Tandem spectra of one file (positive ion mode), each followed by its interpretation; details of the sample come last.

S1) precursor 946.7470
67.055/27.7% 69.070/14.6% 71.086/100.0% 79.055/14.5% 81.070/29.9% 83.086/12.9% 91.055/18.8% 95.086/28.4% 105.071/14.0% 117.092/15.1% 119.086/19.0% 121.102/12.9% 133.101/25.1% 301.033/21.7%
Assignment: Small ions: 133.101 C10H13+, 119.086 C9H11+, 117.092 C6H13O2+, 95.086 C7H11+, 91.055 C7H7+, 83.086 C6H11+, 81.070 C6H9+, 79.055 C6H7+, 71.086 C5H11+, 69.070 C5H9+, 67.055 C5H7+.

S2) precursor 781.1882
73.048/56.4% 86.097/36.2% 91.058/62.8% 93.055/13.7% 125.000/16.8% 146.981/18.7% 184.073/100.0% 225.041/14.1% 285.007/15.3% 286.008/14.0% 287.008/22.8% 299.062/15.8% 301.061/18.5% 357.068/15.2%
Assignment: Small ions: 93.055 C3H9O3+, 86.097 C5H12N+.

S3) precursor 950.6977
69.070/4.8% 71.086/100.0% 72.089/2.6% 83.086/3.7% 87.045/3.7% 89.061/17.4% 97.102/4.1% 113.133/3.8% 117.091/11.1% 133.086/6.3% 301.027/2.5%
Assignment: Small ions: 117.091 C6H13O2+, 71.086 C5H11+.

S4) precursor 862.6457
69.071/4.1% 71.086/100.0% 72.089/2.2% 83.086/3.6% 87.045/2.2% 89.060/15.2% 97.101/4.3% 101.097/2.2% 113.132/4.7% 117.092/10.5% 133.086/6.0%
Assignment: Tentatively CCCCCCCCCCCCCCCOCCOCCOCCOCCOCCOCCOCCOCCOCCOCCOCCOCCOCCOCCO or a related isomer (C43H88O15, [M+NH4]+). Likely class: Organooxygen compounds.
Peak formulas, by exact mass: 69.071 C5H9+; 71.086 C5H11+; 89.060 C4H9O2+; 97.101 C7H13+; 113.132 C8H17+; 117.092 C6H13O2+; 133.086 C6H13O3+
Chance of each structure for C43H88O15 [M+NH4]+: CCCCCCCCCCCCCCCOCCOCCOCCOCCOCCOCCOCCOCCOCCOCCOCCOCCOCCOCCO (0.11); CCCCCCCCOCC(C)OCC(C)OCC(C)OCC(C)OCC(C)OCC(C)OCC(C)OCCOCCOCCOCCOCCOCCOCCO (in silico) (0.05); not listed (0.84)

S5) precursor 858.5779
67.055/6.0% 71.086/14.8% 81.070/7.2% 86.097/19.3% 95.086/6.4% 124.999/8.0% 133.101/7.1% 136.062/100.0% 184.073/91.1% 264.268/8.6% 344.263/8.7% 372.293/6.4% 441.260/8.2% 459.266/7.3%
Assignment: Small ions: 133.101 C10H13+, 95.086 C7H11+, 86.097 C5H12N+, 81.070 C6H9+, 71.086 C5H11+, 67.055 C5H7+.

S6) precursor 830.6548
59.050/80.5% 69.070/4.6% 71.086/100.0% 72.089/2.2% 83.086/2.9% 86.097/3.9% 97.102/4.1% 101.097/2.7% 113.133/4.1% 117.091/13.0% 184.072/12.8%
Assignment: Ion formula probably C43H92NO13+.
Peak formulas, by exact mass: 59.050 C3H7O+; 69.070 C5H9+; 71.086 C5H11+; 97.102 C7H13+; 113.133 C8H17+; 117.091 C6H13O2+; 184.072 C9H12O4+•

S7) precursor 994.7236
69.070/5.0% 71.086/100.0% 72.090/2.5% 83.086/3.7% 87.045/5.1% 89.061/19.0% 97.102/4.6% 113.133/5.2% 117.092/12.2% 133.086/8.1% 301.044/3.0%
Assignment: Small ions: 133.086 C6H13O3+, 117.092 C6H13O2+, 89.061 C4H9O2+, 87.045 C4H7O2+, 71.086 C5H11+, 69.070 C5H9+.

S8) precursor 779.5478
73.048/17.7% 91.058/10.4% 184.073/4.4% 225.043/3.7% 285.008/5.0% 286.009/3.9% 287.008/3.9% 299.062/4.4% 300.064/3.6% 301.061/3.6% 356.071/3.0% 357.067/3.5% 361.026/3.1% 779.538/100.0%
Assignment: Not annotated.

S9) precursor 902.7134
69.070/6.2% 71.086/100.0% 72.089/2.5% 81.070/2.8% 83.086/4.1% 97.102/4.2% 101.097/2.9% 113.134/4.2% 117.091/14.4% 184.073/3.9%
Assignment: Small ions: 117.091 C6H13O2+, 71.086 C5H11+, 69.070 C5H9+.

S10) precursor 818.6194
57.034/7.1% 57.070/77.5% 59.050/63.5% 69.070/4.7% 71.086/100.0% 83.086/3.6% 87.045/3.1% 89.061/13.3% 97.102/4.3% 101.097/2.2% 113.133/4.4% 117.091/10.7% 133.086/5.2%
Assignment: Small ions: 117.091 C6H13O2+, 89.061 C4H9O2+, 71.086 C5H11+, 59.050 C3H7O+, 57.070 C4H9+, 57.034 C3H5O+.

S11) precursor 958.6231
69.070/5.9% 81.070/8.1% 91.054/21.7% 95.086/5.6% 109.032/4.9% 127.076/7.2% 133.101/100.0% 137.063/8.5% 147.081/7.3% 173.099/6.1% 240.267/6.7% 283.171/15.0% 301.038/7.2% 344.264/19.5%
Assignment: Small ions: 133.101 C10H13+, 95.086 C7H11+, 91.054 C7H7+, 81.070 C6H9+, 69.070 C5H9+.

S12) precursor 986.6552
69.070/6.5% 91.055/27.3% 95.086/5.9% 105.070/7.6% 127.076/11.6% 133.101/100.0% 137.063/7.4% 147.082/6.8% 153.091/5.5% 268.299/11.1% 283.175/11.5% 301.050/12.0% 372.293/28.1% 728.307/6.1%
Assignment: Small ions: 133.101 C10H13+, 105.070 C8H9+, 95.086 C7H11+, 91.055 C7H7+, 69.070 C5H9+.

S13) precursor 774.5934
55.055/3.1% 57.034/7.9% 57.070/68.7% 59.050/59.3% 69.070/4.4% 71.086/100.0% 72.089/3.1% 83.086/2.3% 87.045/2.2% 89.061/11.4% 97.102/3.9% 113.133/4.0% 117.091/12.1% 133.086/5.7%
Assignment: Small ions: 133.086 C6H13O3+, 117.091 C6H13O2+, 71.086 C5H11+, 59.050 C3H7O+, 57.070 C4H9+, 57.034 C3H5O+.

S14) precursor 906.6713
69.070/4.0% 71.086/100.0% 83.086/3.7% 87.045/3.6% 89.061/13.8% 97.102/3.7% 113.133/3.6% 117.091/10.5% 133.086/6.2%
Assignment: Ion formula probably C45H96NO16+.
Peak formulas, by exact mass: 69.070 C5H9+; 71.086 C5H11+; 89.061 C4H9O2+; 117.091 C6H13O2+; 133.086 C6H13O3+

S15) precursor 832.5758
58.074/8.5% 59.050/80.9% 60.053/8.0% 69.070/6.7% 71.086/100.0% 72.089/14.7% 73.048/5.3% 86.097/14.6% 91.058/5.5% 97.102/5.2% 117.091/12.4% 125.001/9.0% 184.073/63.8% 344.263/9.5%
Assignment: Small ions: 117.091 C6H13O2+, 86.097 C5H12N+, 71.086 C5H11+, 69.070 C5H9+, 59.050 C3H7O+.

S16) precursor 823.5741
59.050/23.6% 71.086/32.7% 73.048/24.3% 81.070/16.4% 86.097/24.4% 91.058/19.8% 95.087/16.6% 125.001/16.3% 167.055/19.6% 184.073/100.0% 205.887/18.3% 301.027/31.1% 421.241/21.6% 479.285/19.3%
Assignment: Small ions: 86.097 C5H12N+, 81.070 C6H9+, 71.086 C5H11+.

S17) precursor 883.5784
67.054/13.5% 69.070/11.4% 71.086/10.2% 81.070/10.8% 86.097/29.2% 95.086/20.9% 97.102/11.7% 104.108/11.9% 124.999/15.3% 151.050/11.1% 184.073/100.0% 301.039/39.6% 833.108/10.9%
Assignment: Small ions: 104.108 C5H14NO+, 97.102 C7H13+, 95.086 C7H11+, 86.097 C5H12N+, 81.070 C6H9+, 71.086 C5H11+, 69.070 C5H9+, 67.054 C5H7+.

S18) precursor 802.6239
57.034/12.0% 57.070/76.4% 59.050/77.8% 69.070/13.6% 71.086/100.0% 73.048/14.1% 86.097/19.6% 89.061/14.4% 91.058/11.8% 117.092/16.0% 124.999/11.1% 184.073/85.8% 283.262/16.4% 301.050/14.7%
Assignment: Small ions: 117.092 C6H13O2+, 86.097 C5H12N+, 71.086 C5H11+, 69.070 C5H9+, 59.050 C3H7O+, 57.070 C4H9+, 57.034 C3H5O+.

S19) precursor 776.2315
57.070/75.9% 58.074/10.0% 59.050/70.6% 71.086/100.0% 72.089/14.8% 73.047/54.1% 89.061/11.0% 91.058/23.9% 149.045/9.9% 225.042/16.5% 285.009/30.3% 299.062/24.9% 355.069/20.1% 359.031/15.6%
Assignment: Reads as siloxane background ion. A better scan would help confirm this.

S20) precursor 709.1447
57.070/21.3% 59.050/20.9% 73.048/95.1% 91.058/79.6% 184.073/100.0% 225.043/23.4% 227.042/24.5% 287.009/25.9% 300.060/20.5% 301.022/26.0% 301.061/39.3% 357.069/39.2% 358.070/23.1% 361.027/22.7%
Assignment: Small ions: 59.050 C3H7O+, 57.070 C4H9+.

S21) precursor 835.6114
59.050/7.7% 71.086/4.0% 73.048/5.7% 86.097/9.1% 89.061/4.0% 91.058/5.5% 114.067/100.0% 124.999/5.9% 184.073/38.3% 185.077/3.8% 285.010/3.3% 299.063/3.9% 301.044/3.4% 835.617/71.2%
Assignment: Small ions: 86.097 C5H12N+, 59.050 C3H7O+.

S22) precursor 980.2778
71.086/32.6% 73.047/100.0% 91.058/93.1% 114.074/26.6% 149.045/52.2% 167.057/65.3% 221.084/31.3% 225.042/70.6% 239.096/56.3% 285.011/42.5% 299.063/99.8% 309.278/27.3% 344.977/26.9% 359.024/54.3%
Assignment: Small ions: 167.057 C6H7N4O2+, 71.086 C5H11+.

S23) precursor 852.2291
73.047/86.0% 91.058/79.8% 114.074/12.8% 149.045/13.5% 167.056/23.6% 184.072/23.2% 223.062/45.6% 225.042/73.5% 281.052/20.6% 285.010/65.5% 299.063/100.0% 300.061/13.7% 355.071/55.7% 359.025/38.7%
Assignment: No confident match or formula.

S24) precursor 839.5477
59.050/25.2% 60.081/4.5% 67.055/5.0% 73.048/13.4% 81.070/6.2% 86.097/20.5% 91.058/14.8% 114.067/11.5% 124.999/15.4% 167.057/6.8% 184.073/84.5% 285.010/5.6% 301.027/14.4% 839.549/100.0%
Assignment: Small ions: 86.097 C5H12N+, 81.070 C6H9+, 67.055 C5H7+, 60.081 C3H10N+, 59.050 C3H7O+.

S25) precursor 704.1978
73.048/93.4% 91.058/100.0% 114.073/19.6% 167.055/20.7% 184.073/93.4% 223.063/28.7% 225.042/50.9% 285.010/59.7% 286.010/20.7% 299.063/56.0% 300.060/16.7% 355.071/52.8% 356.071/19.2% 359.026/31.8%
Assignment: Unknown.

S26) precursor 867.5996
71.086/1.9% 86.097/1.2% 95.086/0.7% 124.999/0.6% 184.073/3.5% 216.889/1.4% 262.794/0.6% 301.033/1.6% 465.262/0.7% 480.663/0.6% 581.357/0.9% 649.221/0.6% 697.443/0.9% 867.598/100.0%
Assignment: Small ions: 95.086 C7H11+, 86.097 C5H12N+, 71.086 C5H11+.

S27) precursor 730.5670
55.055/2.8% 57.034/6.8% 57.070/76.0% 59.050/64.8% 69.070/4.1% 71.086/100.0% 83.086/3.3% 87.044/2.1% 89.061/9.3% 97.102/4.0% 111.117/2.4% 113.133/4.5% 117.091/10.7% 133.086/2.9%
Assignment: Ion C37H80NO12+, likely [M+NH4]+ of C37H76O12; structure open. Likely class: Organooxygen compounds.
Peak formulas, by exact mass: 57.034 C3H5O+; 57.070 C4H9+; 59.050 C3H7O+; 69.070 C5H9+; 71.086 C5H11+; 89.061 C4H9O2+; 97.102 C7H13+; 113.133 C8H17+; 117.091 C6H13O2+
Chance of each structure for C37H76O12 [M+NH4]+: CCCCCCCCOCC(C)OCC(C)OCC(C)OCC(C)OCC(C)OCC(C)OCC(C)OCCOCCOCCOCCO (in silico) (0.13); not listed (0.87)

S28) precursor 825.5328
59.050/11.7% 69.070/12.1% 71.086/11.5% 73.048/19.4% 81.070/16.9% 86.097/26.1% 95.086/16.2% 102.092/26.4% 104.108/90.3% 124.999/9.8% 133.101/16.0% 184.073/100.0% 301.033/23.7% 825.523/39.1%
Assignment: Small ions: 133.101 C10H13+, 104.108 C5H14NO+, 102.092 C5H12NO+, 95.086 C7H11+, 86.097 C5H12N+, 81.070 C6H9+, 71.086 C5H11+, 69.070 C5H9+, 59.050 C3H7O+.

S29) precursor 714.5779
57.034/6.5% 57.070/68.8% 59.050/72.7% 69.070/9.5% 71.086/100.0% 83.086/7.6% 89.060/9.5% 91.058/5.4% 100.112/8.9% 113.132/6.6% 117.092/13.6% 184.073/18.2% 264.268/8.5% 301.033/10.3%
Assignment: Small ions: 117.092 C6H13O2+, 113.132 C8H17+, 100.112 C6H14N+, 89.060 C4H9O2+, 83.086 C6H11+, 71.086 C5H11+, 69.070 C5H9+, 59.050 C3H7O+, 57.070 C4H9+, 57.034 C3H5O+.

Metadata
Source given for the study: Rattus norvegicus
MS platform: Thermo Q Exactive HF-X Orbitrap
Method: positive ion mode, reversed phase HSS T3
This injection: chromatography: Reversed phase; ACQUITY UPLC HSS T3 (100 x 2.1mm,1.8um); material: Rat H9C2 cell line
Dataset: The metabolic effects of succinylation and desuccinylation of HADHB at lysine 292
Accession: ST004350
